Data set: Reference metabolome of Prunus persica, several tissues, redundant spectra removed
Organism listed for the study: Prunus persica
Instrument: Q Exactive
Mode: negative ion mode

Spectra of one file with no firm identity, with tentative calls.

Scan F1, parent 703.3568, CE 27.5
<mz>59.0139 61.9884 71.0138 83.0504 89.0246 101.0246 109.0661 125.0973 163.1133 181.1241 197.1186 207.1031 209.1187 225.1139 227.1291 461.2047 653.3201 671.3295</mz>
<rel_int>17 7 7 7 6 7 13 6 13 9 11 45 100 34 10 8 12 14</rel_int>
<ion>"C2H3O2-" "" "C3H3O2-" "C5H7O-" "C3H5O3-" "C4H5O3-" "C7H9O-" "C8H13O-" "C11H15O-" "C11H17O2-" "C11H17O3-" "C12H15O3-" "C12H17O3-" "C12H17O4-" "C12H19O4-" "C21H33O11-" "C33H49O13- (CH6O2 lost)" "C33H51O14- (CH4O lost)"</ion>
ID: Tentative composition C34H55O15-. (p = 0.63)

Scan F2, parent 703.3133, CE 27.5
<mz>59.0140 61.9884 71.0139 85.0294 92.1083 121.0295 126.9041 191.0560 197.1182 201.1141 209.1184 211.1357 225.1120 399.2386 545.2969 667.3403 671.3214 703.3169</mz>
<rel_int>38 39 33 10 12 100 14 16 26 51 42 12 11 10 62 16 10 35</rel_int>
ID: By mass alone: 85.0294 C4H5O2-, 71.0139 C3H3O2-, 59.0140 C2H3O2-. Ranked ion formulas (unconfirmed): C41H43N4O7- 0.08. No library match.

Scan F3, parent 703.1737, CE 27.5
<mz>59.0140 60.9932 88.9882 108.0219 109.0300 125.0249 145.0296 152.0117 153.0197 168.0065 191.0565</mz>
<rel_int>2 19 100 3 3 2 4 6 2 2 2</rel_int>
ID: Ranked ion formulas (unconfirmed): C29H35O20- 0.80. The first would be C29H36O20 as [M-H]-. Assuming C29H35O20-: main product ions: 88.9882 C2HO4-, 60.9932 CHO3-. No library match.

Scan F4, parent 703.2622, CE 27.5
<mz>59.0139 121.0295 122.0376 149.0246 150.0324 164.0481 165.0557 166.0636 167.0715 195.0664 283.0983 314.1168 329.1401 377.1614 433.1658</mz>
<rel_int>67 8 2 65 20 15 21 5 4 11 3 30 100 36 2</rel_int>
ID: By mass alone: 59.0139 C2H3O2-. Ranked ion formulas (unconfirmed): C35H43O15- 0.37; C36H39N4O11- 0.11. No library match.

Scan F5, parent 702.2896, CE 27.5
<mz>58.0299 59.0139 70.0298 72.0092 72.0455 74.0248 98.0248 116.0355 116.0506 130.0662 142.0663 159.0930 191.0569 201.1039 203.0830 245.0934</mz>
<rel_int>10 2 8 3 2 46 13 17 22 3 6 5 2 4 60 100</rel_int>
<ion>"C2H4NO-" "" "C3H4NO-" "" "" "C2H4NO2-" "C4H4NO2-" "C4H6NO3-" "C8H6N-" "" "C10H8N-" "C10H11N2-" "" "C12H13N2O-" "C11H11N2O2-" "C13H13N2O3-"</ion>
ID: Tentative composition C35H40N7O9-. (p = 0.63)

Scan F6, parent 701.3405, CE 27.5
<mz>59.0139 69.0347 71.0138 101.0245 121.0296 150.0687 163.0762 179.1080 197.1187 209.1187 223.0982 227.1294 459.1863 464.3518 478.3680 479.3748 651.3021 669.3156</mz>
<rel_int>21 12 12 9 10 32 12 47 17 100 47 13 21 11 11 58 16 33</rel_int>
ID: Precursor loses CH4O to 669.3156. By mass alone: 101.0245 C4H5O3-, 71.0138 C3H3O2-, 69.0347 C4H5O-, 59.0139 C2H3O2-. Ranked ion formulas (unconfirmed): C34H53O15- 0.39. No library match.

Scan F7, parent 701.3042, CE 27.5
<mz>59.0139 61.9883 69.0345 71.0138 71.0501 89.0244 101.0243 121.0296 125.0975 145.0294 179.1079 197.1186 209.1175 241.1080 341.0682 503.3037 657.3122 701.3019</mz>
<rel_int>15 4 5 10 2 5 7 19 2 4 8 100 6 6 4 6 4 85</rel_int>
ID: Ranked ion formulas (unconfirmed): C33H49O16- 0.51. Assuming C33H49O16-: fragments: 657.3122 C32H49O14-, 503.3037 C29H43O7-, 241.1080 C12H17O5-, 197.1186 C11H17O3-, 179.1079 C11H15O2-, 121.0296 C7H5O2-, 101.0243 C4H5O3-, 89.0244 C3H5O3-, 71.0138 C3H3O2-, 69.0345 C4H5O-, 59.0139 C2H3O2-. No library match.

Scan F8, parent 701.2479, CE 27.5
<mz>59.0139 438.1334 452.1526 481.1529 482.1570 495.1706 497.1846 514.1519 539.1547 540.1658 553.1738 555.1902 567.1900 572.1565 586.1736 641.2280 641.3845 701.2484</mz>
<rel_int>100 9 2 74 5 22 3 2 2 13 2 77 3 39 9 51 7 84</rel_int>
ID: Precursor loses C2H4O2 to 641.2280, C6H10O4 to 555.1902. Ranked ion formulas (unconfirmed): C33H38FN4O12- 0.81. The first would be C33H39FN4O12 as [M-H]-. Assuming C33H38FN4O12-: peaks explained: 641.2280 C31H34FN4O10-, 438.1334 C19H21FN3O8-, 59.0139 C2H3O2-. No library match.

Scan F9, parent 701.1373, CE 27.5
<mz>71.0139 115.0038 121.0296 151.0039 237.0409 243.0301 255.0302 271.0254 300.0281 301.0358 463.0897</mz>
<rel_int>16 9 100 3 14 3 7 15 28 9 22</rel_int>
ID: Ranked ion formulas (unconfirmed): C32H29O18- 0.55. The first would be C32H30O18 as [M-H]-. Assuming C32H29O18-: peaks explained: 463.0897 C21H19O12-, 301.0358 C15H9O7-, 237.0409 C11H9O6-, 121.0296 C7H5O2-, 115.0038 C4H3O4-, 71.0139 C3H3O2-. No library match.

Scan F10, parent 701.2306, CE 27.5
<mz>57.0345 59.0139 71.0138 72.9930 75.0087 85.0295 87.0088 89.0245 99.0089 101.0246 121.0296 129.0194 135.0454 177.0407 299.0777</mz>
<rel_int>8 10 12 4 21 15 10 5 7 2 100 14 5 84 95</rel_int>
<ion>"C3H5O-" "C2H3O2-" "C3H3O2-" "" "C2H3O3-" "C4H5O2-" "C3H3O3-" "C3H5O3-" "C4H3O3-" "" "C7H5O2-" "C5H5O4-" "C8H7O2-" "C6H9O6-" "C13H15O8-"</ion>
ID: Tentative composition C31H41O18-. (p = 0.79)

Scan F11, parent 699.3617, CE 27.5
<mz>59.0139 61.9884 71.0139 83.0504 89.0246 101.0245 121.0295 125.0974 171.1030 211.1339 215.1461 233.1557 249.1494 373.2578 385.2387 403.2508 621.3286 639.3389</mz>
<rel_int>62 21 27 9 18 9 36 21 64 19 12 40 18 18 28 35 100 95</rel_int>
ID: By mass alone: 171.1030 C9H15O3-, 125.0974 C8H13O-, 101.0245 C4H5O3-, 89.0246 C3H5O3-, 83.0504 C5H7O-, 71.0139 C3H3O2-, 59.0139 C2H3O2-. No confident formula. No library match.

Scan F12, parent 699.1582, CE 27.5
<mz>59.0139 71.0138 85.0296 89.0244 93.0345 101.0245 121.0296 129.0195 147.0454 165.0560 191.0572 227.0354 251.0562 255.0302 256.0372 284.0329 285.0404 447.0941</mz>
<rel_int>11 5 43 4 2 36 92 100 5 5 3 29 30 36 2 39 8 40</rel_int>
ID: Ranked ion formulas (unconfirmed): C33H31O17- 0.58. The first would be C33H32O17 as [M-H]-. Assuming C33H31O17-: peaks explained: 447.0941 C21H19O11-, 285.0404 C15H9O6-, 251.0562 C12H11O6-, 227.0354 C13H7O4-, 165.0560 C9H9O3-, 147.0454 C9H7O2-, 129.0195 C5H5O4-, 121.0296 C7H5O2-, 101.0245 C4H5O3-, 85.0296 C4H5O2-, 71.0138 C3H3O2-, 59.0139 C2H3O2-. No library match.

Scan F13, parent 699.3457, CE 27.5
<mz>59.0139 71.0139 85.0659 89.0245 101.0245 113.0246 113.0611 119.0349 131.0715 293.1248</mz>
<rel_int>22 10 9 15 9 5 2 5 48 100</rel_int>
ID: Ranked ion formulas (unconfirmed): C31H55O17- 0.71. Assuming C31H55O17-: fragment formulas: 293.1248 C12H21O8-, 131.0715 C6H11O3-, 119.0349 C4H7O4-, 113.0246 C5H5O3-, 101.0245 C4H5O3-, 89.0245 C3H5O3-, 85.0659 C5H9O-, 71.0139 C3H3O2-, 59.0139 C2H3O2-. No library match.

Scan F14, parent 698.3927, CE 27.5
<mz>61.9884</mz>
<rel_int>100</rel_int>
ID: Tentative composition C39H56NO10-. (p = 0.54)

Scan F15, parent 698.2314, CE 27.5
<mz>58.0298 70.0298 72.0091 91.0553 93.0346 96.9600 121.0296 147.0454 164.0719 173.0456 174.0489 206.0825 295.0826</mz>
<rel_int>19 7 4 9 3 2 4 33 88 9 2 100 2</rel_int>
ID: Ranked ion formulas (unconfirmed): C31H40NO17- 0.55. The first would be C31H41NO17 as [M-H]-. Assuming C31H40NO17-: fragments: 206.0825 C11H12NO3-, 173.0456 C7H9O5-, 164.0719 C9H10NO2-, 147.0454 C9H7O2-, 121.0296 C7H5O2-, 91.0553 C7H7-, 70.0298 C3H4NO-, 58.0298 C2H4NO-. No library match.

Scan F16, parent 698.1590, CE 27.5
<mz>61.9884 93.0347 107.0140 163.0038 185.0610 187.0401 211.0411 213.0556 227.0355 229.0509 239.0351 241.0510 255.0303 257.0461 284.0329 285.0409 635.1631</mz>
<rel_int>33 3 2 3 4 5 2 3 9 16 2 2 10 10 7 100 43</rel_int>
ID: Ranked ion formulas (unconfirmed): C29H32NO19- 0.26. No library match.

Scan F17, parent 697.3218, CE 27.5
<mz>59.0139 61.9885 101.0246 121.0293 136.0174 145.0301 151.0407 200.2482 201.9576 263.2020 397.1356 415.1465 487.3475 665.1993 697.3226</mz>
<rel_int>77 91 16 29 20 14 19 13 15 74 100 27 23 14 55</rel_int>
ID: By mass alone: 101.0246 C4H5O3-, 59.0139 C2H3O2-. No confident formula. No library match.

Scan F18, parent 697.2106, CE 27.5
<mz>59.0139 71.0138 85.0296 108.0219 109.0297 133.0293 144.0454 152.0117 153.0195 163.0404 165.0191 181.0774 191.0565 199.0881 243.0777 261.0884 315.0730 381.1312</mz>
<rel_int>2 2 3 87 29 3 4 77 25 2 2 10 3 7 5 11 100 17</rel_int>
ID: By mass alone: 109.0297 C6H5O2-. Ranked ion formulas (unconfirmed): C30H37N2O17- 0.35. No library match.

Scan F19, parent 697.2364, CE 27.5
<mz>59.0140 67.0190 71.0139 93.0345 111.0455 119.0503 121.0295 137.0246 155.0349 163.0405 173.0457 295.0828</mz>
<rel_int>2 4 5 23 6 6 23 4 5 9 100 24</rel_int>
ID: Ranked ion formulas (unconfirmed): C32H41O17- 0.66. The first would be C32H42O17 as [M-H]-. Assuming C32H41O17-: main product ions: 295.0828 C14H15O7-, 173.0457 C7H9O5-, 163.0405 C9H7O3-, 155.0349 C7H7O4-, 121.0295 C7H5O2-, 119.0503 C8H7O-, 111.0455 C6H7O2-, 93.0345 C6H5O-, 71.0139 C3H3O2-, 67.0190 C4H3O-. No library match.

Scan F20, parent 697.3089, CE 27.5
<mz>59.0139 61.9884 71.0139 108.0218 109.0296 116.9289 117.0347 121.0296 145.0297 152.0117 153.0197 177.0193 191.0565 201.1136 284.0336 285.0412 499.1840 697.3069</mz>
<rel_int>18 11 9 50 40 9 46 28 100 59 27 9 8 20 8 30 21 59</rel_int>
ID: Ranked ion formulas (unconfirmed): C34H49O15- 0.56. Assuming C34H49O15-: peaks explained: 499.1840 C23H31O12-, 285.0412 C15H9O6-, 201.1136 C10H17O4-, 191.0565 C7H11O6-, 177.0193 C9H5O4-, 153.0197 C7H5O4-, 145.0297 C9H5O2-, 121.0296 C7H5O2-, 117.0347 C8H5O-, 109.0296 C6H5O2-, 71.0139 C3H3O2-, 59.0139 C2H3O2-. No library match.

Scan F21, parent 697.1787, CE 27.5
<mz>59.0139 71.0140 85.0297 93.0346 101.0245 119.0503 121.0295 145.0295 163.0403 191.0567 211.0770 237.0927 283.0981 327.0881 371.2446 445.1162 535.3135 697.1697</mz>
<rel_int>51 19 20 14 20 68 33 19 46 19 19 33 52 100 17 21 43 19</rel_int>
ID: Ranked ion formulas (unconfirmed): C22H37N2O23- 0.56; C34H33O16- 0.37. Assuming C22H37N2O23-: main product ions: 445.1162 C10H25N2O17-, 327.0881 C18H15O6-, 283.0981 C17H15O4-, 237.0927 C16H13O2-, 211.0770 C14H11O2-, 191.0567 C7H11O6-, 163.0403 C9H7O3-, 145.0295 C9H5O2-, 121.0295 C7H5O2-, 119.0503 C8H7O-, 101.0245 C4H5O3-, 93.0346 C6H5O-, 85.0297 C4H5O2-, 71.0140 C3H3O2-, 59.0139 C2H3O2-. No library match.

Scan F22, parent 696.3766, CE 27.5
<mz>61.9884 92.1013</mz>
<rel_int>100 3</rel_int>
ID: Tentative composition C40H50N5O6-. (p = 0.79)

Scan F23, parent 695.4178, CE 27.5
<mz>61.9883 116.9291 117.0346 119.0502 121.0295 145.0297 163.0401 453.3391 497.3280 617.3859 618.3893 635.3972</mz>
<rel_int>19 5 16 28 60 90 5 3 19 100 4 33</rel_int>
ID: Precursor loses C2H4O2 to 635.3972. Ranked ion formulas (unconfirmed): C42H55N4O5- 0.17. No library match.

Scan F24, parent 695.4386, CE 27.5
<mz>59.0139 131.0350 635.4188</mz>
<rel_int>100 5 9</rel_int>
<ion>"C2H3O2-" "C5H7O4-" "C36H59O9- (C2H4O2 lost)"</ion>
ID: Tentative composition C38H63O11-. (p = 0.80)

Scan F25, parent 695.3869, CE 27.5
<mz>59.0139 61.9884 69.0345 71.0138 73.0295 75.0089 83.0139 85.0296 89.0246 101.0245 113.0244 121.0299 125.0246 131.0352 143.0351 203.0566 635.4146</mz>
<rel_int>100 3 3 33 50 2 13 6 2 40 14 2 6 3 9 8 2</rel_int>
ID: Ranked ion formulas (unconfirmed): C33H59O15- 0.67. Assuming C33H59O15-: fragment formulas: 203.0566 C8H11O6-, 143.0351 C6H7O4-, 125.0246 C6H5O3-, 113.0244 C5H5O3-, 101.0245 C4H5O3-, 85.0296 C4H5O2-, 83.0139 C4H3O2-, 73.0295 C3H5O2-, 71.0138 C3H3O2-, 59.0139 C2H3O2-. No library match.
